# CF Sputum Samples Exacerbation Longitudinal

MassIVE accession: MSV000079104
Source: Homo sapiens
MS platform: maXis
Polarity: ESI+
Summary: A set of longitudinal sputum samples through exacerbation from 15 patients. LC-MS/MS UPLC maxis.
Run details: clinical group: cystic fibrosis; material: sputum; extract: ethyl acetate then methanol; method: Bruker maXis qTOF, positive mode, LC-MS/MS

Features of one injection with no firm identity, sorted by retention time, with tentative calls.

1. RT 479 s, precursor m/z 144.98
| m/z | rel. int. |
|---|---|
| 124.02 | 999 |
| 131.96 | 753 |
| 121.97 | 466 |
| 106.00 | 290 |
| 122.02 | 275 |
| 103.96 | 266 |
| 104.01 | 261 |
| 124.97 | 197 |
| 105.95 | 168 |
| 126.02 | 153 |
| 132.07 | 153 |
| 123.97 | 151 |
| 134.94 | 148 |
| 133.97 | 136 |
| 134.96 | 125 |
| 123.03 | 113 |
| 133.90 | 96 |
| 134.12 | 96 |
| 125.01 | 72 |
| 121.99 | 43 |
Likely inorganic or metal-containing ion. This scan alone may not settle the call. Estimated probability 0.73.

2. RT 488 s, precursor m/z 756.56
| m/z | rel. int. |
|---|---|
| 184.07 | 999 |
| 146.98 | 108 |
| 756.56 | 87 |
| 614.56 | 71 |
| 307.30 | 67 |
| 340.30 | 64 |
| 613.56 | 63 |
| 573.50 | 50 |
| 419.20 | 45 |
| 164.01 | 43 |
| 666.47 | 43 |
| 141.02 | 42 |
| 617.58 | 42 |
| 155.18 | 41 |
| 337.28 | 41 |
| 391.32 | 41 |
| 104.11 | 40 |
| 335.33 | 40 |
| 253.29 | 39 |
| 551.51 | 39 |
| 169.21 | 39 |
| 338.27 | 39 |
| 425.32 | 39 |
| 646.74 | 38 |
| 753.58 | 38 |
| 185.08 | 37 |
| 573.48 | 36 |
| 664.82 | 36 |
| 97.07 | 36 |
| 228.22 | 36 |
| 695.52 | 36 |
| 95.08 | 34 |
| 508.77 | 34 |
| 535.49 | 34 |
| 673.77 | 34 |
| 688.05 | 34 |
Ion C42H79NO8P+, likely [M+H-H2O]+ of C42H80NO9P; structure open. Estimated probability 0.75.

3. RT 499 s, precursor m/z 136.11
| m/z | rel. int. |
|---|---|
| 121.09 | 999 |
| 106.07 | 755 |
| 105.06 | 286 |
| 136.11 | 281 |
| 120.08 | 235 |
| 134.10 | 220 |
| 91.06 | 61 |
The ion is C9H14N+.

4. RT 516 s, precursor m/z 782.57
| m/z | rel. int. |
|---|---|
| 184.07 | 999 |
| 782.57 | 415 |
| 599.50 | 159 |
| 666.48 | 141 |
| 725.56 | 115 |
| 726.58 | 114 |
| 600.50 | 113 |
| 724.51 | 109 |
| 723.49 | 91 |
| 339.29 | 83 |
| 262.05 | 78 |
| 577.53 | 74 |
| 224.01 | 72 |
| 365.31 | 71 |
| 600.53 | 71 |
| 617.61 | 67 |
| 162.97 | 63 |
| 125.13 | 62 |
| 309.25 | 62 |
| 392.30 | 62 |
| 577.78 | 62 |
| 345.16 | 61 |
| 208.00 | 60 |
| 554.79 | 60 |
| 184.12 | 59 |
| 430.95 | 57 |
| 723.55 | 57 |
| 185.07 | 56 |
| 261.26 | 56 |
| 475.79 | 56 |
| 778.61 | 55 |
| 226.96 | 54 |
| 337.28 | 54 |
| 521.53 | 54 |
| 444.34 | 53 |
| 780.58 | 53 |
A weak lead: PC 36:4, C44H80NO8P, [M+H]+. Estimated probability 0.69.

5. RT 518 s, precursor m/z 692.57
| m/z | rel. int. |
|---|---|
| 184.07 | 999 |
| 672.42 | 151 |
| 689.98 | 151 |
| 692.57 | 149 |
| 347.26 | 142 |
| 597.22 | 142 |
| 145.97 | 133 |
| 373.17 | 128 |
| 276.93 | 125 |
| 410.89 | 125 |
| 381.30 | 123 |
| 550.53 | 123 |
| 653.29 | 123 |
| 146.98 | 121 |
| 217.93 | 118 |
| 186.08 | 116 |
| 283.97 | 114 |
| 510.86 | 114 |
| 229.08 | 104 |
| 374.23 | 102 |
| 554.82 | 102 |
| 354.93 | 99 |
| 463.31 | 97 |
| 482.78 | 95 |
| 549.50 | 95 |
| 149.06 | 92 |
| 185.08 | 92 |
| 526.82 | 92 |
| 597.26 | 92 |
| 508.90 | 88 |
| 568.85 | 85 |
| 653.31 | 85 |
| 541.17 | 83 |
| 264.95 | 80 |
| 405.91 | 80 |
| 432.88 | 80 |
Tentative composition C38H79NO7P+. This scan alone may not settle the call.

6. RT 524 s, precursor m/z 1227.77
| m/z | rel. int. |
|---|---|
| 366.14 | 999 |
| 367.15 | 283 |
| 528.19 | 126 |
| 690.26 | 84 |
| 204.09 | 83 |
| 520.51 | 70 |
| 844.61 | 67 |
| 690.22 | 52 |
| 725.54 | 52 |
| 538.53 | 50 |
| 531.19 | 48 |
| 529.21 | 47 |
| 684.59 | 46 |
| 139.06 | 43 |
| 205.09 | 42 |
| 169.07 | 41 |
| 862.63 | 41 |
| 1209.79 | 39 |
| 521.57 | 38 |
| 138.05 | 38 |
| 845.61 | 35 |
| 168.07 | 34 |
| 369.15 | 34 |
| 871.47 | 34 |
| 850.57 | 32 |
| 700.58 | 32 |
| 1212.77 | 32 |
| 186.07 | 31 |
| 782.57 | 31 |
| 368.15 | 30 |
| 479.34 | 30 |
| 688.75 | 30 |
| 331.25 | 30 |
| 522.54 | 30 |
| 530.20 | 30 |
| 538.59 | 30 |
Tentative composition C60H111N2O23+.

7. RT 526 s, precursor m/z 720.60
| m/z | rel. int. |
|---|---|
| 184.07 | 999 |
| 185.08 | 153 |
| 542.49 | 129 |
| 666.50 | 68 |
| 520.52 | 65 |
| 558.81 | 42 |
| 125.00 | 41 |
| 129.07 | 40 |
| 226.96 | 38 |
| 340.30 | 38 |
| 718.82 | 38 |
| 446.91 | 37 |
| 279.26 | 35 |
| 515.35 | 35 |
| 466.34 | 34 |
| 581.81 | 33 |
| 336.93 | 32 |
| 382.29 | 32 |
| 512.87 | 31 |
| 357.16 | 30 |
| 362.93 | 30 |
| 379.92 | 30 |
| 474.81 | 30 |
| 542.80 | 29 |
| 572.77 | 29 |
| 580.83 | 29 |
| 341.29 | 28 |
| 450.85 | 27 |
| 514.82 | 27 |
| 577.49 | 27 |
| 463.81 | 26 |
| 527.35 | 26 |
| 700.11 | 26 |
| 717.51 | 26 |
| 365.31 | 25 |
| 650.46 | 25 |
Tentative composition C40H83NO7P+. Estimated probability 0.84.

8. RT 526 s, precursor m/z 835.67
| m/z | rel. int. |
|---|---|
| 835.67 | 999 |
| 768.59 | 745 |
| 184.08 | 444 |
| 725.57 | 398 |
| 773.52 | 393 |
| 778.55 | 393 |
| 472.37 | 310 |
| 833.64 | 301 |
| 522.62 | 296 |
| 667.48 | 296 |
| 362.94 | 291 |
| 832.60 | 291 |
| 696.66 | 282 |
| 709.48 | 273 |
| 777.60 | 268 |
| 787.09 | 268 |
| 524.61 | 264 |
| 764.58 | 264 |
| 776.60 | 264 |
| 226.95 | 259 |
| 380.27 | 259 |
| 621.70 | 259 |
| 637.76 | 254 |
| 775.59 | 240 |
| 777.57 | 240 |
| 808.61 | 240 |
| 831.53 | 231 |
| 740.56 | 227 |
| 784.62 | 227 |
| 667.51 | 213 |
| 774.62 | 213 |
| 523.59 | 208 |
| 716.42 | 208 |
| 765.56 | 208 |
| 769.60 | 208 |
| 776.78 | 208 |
Tentative composition C47H93N2NaO6P+. This ion alone may not settle the call.

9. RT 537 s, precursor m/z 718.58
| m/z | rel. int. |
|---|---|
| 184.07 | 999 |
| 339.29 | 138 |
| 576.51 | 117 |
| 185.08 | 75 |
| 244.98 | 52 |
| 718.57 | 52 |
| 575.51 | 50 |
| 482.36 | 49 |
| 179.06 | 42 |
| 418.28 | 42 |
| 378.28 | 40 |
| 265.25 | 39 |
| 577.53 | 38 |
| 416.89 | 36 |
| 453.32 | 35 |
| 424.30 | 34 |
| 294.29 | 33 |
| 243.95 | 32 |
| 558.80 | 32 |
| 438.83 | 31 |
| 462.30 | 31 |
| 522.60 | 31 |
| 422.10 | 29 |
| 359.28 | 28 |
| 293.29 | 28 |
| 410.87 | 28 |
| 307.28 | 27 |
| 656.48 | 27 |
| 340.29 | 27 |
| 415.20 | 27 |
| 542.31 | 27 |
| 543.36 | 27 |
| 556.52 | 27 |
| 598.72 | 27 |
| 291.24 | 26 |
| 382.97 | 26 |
Tentative composition C40H81NO7P+. Estimated probability 0.65.

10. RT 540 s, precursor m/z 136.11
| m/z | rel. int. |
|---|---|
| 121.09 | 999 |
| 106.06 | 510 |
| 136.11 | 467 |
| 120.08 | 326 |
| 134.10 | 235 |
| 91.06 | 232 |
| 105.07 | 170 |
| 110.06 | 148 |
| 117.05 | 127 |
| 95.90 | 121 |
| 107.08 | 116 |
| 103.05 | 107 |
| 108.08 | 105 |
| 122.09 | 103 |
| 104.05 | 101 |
The ion is C9H14N+. This scan alone may not settle the call.

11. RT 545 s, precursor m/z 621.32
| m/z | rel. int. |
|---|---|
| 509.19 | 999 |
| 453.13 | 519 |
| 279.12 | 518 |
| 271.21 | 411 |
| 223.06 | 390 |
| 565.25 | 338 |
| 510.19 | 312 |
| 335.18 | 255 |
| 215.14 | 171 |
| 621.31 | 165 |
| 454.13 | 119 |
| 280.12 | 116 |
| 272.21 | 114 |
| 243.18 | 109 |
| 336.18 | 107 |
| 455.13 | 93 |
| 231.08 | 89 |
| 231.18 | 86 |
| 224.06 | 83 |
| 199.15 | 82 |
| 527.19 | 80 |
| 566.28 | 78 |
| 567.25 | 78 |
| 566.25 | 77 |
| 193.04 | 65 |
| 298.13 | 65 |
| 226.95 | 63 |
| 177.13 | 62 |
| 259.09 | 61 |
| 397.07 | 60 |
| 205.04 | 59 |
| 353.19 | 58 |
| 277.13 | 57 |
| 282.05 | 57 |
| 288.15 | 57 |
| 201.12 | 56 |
Ion C33H51O7P2+, likely [M+H]+ of C33H50O7P2; structure open.

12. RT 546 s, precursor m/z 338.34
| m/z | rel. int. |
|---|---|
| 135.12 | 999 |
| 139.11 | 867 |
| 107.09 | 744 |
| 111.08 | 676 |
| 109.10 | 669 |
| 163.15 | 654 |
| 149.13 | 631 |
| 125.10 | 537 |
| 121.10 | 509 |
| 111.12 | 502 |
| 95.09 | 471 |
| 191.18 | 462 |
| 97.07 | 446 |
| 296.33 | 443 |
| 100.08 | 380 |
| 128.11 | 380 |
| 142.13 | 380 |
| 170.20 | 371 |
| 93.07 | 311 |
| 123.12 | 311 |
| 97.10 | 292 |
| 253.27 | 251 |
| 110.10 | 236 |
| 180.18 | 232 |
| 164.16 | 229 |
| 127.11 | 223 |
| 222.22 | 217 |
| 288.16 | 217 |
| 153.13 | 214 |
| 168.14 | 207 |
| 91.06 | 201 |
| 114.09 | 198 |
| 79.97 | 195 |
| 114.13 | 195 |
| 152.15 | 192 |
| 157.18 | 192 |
The ion is C22H44NO+.

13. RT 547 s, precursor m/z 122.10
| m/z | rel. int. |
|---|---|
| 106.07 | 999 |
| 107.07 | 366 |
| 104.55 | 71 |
[M+H]+ of C8H11N; a weak lead is N,N-Dimethylaniline, CN(C)c1ccccc1 or something close to it. Likely class: Pyridines and derivatives. Estimated probability 0.58.
Structure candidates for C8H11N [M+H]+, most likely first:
  0.29 N,N-Dimethylaniline, CN(C)c1ccccc1
  0.05 2,4,6-Trimethylpyridine, Cc1cc(C)nc(C)c1
  0.66 other

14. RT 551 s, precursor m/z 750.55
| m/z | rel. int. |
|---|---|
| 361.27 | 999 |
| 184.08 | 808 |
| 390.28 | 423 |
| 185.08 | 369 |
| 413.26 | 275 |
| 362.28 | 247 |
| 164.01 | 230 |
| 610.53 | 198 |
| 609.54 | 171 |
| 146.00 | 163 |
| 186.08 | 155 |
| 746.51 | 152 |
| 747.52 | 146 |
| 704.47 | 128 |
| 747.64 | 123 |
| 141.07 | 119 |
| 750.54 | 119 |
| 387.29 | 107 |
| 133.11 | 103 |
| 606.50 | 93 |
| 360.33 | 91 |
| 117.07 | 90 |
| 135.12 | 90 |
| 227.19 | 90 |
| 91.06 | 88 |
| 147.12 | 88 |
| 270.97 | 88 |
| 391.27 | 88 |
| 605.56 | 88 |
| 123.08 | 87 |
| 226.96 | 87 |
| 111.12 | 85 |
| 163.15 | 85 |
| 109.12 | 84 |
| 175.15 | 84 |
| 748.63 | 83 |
Tentative composition C43H77NO7P+.

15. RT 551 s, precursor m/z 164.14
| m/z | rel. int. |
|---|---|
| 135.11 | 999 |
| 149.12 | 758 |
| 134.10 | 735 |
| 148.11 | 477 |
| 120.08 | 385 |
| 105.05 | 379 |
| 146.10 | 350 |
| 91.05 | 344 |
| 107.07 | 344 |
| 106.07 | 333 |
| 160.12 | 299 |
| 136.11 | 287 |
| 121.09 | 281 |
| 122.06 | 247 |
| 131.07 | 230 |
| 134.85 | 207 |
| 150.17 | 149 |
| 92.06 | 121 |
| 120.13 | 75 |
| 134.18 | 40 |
The ion is C11H18N+. This scan alone may not settle the call.

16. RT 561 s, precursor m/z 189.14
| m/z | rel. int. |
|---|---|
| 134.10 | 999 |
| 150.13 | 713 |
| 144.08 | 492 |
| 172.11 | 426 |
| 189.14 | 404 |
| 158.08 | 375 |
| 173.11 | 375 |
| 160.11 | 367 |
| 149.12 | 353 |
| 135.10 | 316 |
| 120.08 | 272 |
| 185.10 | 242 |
Tentative composition C12H17N2+. This scan alone may not settle the call.
